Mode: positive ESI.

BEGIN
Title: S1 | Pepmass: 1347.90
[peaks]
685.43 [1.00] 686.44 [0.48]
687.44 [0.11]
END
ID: Best ion formula, uncertain: C84H126NaO8P2+. This ion alone may not settle the call. Elutes at 7.8 min.

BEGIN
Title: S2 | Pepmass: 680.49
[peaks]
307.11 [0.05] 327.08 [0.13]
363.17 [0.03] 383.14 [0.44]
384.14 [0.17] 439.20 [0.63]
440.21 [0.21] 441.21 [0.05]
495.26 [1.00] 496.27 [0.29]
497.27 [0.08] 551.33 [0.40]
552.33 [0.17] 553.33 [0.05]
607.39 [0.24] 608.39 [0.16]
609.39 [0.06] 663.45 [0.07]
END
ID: [M+NH4]+ of C42H63O4P, probably Tris(2,4-di-tert-butylphenyl)phosphate, CC(C)(C)c1ccc(OP(=O)(Oc2ccc(C(C)(C)C)cc2C(C)(C)C)Oc2ccc(C(C)(C)C)cc2C(C)(C)C)c(C(C)(C)C)c1. Class: Organic phosphoric acids and derivatives. Elutes at 8.0 min.
Ranked candidates for C42H63O4P [M+NH4]+: Tris(2,4-di-tert-butylphenyl)phosphate, CC(C)(C)c1ccc(OP(=O)(Oc2ccc(C(C)(C)C)cc2C(C)(C)C)Oc2ccc(C(C)(C)C)cc2C(C)(C)C)c(C(C)(C)C)c1 84% | something else 16%

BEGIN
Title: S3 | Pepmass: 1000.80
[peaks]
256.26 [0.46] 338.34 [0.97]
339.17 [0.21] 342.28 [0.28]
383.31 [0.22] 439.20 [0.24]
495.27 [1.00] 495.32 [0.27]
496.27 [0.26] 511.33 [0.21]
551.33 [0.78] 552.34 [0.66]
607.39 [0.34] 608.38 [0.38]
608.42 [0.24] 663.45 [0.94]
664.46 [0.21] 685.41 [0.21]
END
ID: Best ion formula, uncertain: C57H110NO12+. Elutes at 8.0 min.

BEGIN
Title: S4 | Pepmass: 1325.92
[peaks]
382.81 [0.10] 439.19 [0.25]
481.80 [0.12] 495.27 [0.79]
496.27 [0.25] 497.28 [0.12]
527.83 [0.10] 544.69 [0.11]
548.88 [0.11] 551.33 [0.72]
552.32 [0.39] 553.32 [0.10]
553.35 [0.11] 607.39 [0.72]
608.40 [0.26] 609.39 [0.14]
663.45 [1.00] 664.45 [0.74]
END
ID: Best ion formula, uncertain: C84H127O8P2+. This ion alone may not settle the call. Elutes at 7.8 min.

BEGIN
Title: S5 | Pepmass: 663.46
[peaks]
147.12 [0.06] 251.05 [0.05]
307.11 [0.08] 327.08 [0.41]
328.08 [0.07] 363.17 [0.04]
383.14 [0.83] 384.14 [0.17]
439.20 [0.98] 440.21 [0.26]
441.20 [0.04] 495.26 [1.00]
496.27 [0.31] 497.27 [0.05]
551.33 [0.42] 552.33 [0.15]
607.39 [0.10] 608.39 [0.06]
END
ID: [M+H]+ of C42H63O4P, probably Tris(2,4-di-tert-butylphenyl)phosphate, CC(C)(C)c1ccc(OP(=O)(Oc2ccc(C(C)(C)C)cc2C(C)(C)C)Oc2ccc(C(C)(C)C)cc2C(C)(C)C)c(C(C)(C)C)c1. Class: Organic phosphoric acids and derivatives. Elutes at 7.7 min.
Ranked candidates for C42H63O4P [M+H]+: Tris(2,4-di-tert-butylphenyl)phosphate, CC(C)(C)c1ccc(OP(=O)(Oc2ccc(C(C)(C)C)cc2C(C)(C)C)Oc2ccc(C(C)(C)C)cc2C(C)(C)C)c(C(C)(C)C)c1 82% | something else 18%

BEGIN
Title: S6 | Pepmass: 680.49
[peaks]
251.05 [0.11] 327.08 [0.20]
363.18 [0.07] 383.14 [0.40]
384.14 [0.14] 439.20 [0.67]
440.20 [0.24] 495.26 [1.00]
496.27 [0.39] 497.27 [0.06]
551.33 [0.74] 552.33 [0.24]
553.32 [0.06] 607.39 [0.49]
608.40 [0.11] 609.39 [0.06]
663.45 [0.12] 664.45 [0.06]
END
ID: [M+NH4]+ of C42H63O4P, probably Tris(2,4-di-tert-butylphenyl)phosphate, CC(C)(C)c1ccc(OP(=O)(Oc2ccc(C(C)(C)C)cc2C(C)(C)C)Oc2ccc(C(C)(C)C)cc2C(C)(C)C)c(C(C)(C)C)c1. Class: Organic phosphoric acids and derivatives. Elutes at 7.7 min.
Ranked candidates for C42H63O4P [M+NH4]+: Tris(2,4-di-tert-butylphenyl)phosphate, CC(C)(C)c1ccc(OP(=O)(Oc2ccc(C(C)(C)C)cc2C(C)(C)C)Oc2ccc(C(C)(C)C)cc2C(C)(C)C)c(C(C)(C)C)c1 83% | something else 17%

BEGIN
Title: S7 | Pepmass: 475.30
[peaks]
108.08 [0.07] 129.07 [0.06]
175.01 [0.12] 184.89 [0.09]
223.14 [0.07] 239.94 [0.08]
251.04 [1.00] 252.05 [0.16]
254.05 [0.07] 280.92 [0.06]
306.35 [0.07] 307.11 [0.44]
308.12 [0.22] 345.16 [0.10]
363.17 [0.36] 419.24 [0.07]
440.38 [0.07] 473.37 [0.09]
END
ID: [M+H]+ of C28H43O4P; best candidate, uncertain: bis(2,4-ditert-butylphenyl) hydrogen phosphate, CC(C)(C)c1ccc(OP(=O)(O)Oc2ccc(C(C)(C)C)cc2C(C)(C)C)c(C(C)(C)C)c1. A better scan would help confirm this. Elutes at 7.6 min.
Ranked candidates for C28H43O4P [M+H]+: bis(2,4-ditert-butylphenyl) hydrogen phosphate, CC(C)(C)c1ccc(OP(=O)(O)Oc2ccc(C(C)(C)C)cc2C(C)(C)C)c(C(C)(C)C)c1 60% | something else 40%

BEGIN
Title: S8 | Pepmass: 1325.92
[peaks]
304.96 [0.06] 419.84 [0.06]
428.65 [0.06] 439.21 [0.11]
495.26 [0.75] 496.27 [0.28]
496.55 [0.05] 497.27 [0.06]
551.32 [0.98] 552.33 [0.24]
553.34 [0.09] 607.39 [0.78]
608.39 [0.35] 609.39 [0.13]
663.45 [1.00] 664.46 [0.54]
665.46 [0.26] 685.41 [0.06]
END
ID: Best ion formula, uncertain: C84H127O8P2+. This ion alone may not settle the call. Elutes at 7.8 min.

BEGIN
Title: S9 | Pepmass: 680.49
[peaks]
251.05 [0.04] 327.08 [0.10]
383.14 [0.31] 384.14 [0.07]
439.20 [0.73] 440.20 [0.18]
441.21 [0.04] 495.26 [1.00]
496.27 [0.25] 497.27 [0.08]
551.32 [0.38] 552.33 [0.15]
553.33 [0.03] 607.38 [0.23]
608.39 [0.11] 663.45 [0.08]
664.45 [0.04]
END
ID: [M+NH4]+ of C42H63O4P, probably Tris(2,4-di-tert-butylphenyl)phosphate, CC(C)(C)c1ccc(OP(=O)(Oc2ccc(C(C)(C)C)cc2C(C)(C)C)Oc2ccc(C(C)(C)C)cc2C(C)(C)C)c(C(C)(C)C)c1. Elutes at 7.9 min.
Ranked candidates for C42H63O4P [M+NH4]+: Tris(2,4-di-tert-butylphenyl)phosphate, CC(C)(C)c1ccc(OP(=O)(Oc2ccc(C(C)(C)C)cc2C(C)(C)C)Oc2ccc(C(C)(C)C)cc2C(C)(C)C)c(C(C)(C)C)c1 84% | something else 16%

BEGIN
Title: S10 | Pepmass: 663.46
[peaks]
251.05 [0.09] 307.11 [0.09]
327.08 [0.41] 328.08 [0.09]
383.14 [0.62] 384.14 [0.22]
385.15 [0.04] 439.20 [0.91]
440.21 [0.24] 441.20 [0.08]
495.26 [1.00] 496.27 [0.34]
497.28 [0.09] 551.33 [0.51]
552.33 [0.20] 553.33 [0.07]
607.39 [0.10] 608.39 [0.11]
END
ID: [M+H]+ of C42H63O4P, probably Tris(2,4-di-tert-butylphenyl)phosphate, CC(C)(C)c1ccc(OP(=O)(Oc2ccc(C(C)(C)C)cc2C(C)(C)C)Oc2ccc(C(C)(C)C)cc2C(C)(C)C)c(C(C)(C)C)c1. Class: Organic phosphoric acids and derivatives. Elutes at 7.7 min.
Ranked candidates for C42H63O4P [M+H]+: Tris(2,4-di-tert-butylphenyl)phosphate, CC(C)(C)c1ccc(OP(=O)(Oc2ccc(C(C)(C)C)cc2C(C)(C)C)Oc2ccc(C(C)(C)C)cc2C(C)(C)C)c(C(C)(C)C)c1 82% | something else 18%

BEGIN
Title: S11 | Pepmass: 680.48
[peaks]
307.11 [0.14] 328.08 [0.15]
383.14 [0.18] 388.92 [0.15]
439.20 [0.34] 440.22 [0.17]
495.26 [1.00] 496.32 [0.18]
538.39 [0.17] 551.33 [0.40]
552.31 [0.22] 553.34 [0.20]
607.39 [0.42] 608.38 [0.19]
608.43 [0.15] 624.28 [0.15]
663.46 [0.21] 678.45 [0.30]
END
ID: [M+NH4]+ of C42H63O4P, probably Tris(2,4-di-tert-butylphenyl)phosphate, CC(C)(C)c1ccc(OP(=O)(Oc2ccc(C(C)(C)C)cc2C(C)(C)C)Oc2ccc(C(C)(C)C)cc2C(C)(C)C)c(C(C)(C)C)c1. Class: Organic phosphoric acids and derivatives. A better scan would help confirm this. Elutes at 7.5 min.
Ranked candidates for C42H63O4P [M+NH4]+: Tris(2,4-di-tert-butylphenyl)phosphate, CC(C)(C)c1ccc(OP(=O)(Oc2ccc(C(C)(C)C)cc2C(C)(C)C)Oc2ccc(C(C)(C)C)cc2C(C)(C)C)c(C(C)(C)C)c1 72% | something else 28%

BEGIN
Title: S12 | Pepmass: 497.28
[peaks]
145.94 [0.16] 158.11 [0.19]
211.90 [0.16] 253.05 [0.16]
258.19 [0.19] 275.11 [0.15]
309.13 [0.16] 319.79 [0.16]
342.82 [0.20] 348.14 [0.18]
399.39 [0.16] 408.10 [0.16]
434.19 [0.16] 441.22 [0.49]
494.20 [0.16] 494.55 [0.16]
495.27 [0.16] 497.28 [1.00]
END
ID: Best ion formula, uncertain: C28H43NaO4P+. This ion alone may not settle the call. Elutes at 7.6 min.

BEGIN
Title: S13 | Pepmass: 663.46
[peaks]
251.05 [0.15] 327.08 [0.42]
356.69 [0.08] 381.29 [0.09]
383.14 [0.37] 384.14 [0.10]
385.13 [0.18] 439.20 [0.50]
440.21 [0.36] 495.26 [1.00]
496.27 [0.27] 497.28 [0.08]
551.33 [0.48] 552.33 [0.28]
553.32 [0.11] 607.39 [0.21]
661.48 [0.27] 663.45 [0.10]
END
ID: [M+H]+ of C42H63O4P; best candidate, uncertain: Tris(2,4-di-tert-butylphenyl)phosphate, CC(C)(C)c1ccc(OP(=O)(Oc2ccc(C(C)(C)C)cc2C(C)(C)C)Oc2ccc(C(C)(C)C)cc2C(C)(C)C)c(C(C)(C)C)c1. Class: Organic phosphoric acids and derivatives. Elutes at 7.6 min.
Ranked candidates for C42H63O4P [M+H]+: Tris(2,4-di-tert-butylphenyl)phosphate, CC(C)(C)c1ccc(OP(=O)(Oc2ccc(C(C)(C)C)cc2C(C)(C)C)Oc2ccc(C(C)(C)C)cc2C(C)(C)C)c(C(C)(C)C)c1 52% | something else 48%

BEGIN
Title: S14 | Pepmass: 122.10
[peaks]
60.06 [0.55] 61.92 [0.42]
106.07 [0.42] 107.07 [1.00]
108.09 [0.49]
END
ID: Best ion formula, uncertain: C8H12N+. Elutes at 7.7 min.

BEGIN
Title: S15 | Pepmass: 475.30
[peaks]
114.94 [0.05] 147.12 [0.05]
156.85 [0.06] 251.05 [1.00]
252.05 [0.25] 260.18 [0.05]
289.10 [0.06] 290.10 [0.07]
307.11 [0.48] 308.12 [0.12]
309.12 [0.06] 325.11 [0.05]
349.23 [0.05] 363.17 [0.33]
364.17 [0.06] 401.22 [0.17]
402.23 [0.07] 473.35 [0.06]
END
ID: [M+H]+ of C28H43O4P; best candidate, uncertain: bis(2,4-ditert-butylphenyl) hydrogen phosphate, CC(C)(C)c1ccc(OP(=O)(O)Oc2ccc(C(C)(C)C)cc2C(C)(C)C)c(C(C)(C)C)c1. Class: Organic phosphoric acids and derivatives. Elutes at 7.6 min.
Ranked candidates for C28H43O4P [M+H]+: bis(2,4-ditert-butylphenyl) hydrogen phosphate, CC(C)(C)c1ccc(OP(=O)(O)Oc2ccc(C(C)(C)C)cc2C(C)(C)C)c(C(C)(C)C)c1 63% | something else 37%

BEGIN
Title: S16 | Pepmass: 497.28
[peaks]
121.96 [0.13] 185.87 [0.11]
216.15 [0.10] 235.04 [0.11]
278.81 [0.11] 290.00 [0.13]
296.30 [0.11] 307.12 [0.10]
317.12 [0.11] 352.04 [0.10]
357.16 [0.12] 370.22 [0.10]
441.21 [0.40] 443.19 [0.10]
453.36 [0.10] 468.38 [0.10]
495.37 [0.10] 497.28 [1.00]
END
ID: Best ion formula, uncertain: C28H43NaO4P+. This ion alone may not settle the call. Elutes at 7.6 min.

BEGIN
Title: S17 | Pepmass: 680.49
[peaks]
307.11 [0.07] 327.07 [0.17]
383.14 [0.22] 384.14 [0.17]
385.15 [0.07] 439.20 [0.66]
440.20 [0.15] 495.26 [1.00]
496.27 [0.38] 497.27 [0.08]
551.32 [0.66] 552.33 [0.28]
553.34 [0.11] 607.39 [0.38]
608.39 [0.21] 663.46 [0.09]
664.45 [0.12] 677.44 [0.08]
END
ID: Best ion formula, uncertain: C42H67NO4P+. Class: Organic phosphoric acids and derivatives. Elutes at 7.7 min.

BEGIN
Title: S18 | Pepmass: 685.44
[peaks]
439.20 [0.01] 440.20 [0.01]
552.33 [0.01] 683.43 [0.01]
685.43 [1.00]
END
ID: Composition C42H63NaO4P+; not identified further. This ion alone may not settle the call. Elutes at 7.6 min.

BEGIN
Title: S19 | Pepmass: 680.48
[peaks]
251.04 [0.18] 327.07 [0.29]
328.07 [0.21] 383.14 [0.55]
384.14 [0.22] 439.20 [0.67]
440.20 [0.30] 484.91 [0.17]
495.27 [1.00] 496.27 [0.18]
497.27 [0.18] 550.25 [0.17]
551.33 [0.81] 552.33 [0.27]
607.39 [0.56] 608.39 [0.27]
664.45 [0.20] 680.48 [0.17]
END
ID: Best ion formula, uncertain: C42H67NO4P+. Elutes at 7.6 min.

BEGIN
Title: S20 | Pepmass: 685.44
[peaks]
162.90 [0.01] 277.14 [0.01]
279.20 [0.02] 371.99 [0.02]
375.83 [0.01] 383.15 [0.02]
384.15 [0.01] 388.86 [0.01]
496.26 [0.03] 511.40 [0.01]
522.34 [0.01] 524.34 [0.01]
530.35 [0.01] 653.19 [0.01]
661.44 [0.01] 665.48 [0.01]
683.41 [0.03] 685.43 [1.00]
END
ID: Best ion formula, uncertain: C42H63NaO4P+. This ion alone may not settle the call. Elutes at 7.5 min.

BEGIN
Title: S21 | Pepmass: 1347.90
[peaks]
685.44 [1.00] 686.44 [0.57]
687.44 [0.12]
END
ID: Best ion formula, uncertain: C84H126NaO8P2+. This ion alone may not settle the call. Elutes at 7.7 min.

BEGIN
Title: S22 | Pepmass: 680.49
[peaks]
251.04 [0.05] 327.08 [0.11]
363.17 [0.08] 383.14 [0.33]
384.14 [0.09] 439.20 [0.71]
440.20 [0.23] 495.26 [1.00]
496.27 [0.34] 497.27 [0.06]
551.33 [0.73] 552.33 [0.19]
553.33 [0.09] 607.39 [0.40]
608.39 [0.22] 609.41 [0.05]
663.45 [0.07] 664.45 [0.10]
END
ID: [M+NH4]+ of C42H63O4P, probably Tris(2,4-di-tert-butylphenyl)phosphate, CC(C)(C)c1ccc(OP(=O)(Oc2ccc(C(C)(C)C)cc2C(C)(C)C)Oc2ccc(C(C)(C)C)cc2C(C)(C)C)c(C(C)(C)C)c1. Class: Organic phosphoric acids and derivatives. Elutes at 7.9 min.
Ranked candidates for C42H63O4P [M+NH4]+: Tris(2,4-di-tert-butylphenyl)phosphate, CC(C)(C)c1ccc(OP(=O)(Oc2ccc(C(C)(C)C)cc2C(C)(C)C)Oc2ccc(C(C)(C)C)cc2C(C)(C)C)c(C(C)(C)C)c1 84% | something else 16%

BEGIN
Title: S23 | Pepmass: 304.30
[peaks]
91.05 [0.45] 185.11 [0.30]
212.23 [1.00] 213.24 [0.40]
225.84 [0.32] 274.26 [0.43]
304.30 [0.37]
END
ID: Best ion formula, uncertain: C21H38N+. A better scan would help confirm this. Elutes at 7.8 min.

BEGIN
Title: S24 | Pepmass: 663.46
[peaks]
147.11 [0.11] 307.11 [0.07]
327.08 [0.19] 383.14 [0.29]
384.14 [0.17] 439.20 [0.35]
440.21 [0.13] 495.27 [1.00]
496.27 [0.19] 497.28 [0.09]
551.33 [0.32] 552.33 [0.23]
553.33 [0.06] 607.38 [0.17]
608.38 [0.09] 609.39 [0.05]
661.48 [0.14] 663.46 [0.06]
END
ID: [M+H]+ of C42H63O4P; best candidate, uncertain: Tris(2,4-di-tert-butylphenyl)phosphate, CC(C)(C)c1ccc(OP(=O)(Oc2ccc(C(C)(C)C)cc2C(C)(C)C)Oc2ccc(C(C)(C)C)cc2C(C)(C)C)c(C(C)(C)C)c1. Class: Organic phosphoric acids and derivatives. Elutes at 7.6 min.
Ranked candidates for C42H63O4P [M+H]+: Tris(2,4-di-tert-butylphenyl)phosphate, CC(C)(C)c1ccc(OP(=O)(Oc2ccc(C(C)(C)C)cc2C(C)(C)C)Oc2ccc(C(C)(C)C)cc2C(C)(C)C)c(C(C)(C)C)c1 53% | something else 47%

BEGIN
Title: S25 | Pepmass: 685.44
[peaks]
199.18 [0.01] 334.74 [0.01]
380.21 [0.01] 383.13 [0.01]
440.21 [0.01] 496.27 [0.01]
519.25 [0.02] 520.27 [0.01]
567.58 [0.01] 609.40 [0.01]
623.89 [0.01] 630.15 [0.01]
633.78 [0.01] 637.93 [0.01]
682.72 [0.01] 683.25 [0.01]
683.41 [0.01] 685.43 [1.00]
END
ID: Best ion formula, uncertain: C42H63NaO4P+. This ion alone may not settle the call. Elutes at 7.6 min.

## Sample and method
Instrument: maXis
Preparation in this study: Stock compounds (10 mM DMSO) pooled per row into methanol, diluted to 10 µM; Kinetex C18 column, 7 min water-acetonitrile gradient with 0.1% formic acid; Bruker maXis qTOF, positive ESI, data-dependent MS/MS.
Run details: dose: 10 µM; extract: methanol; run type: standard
Title: NIH Pharmacologically Active Library
Repository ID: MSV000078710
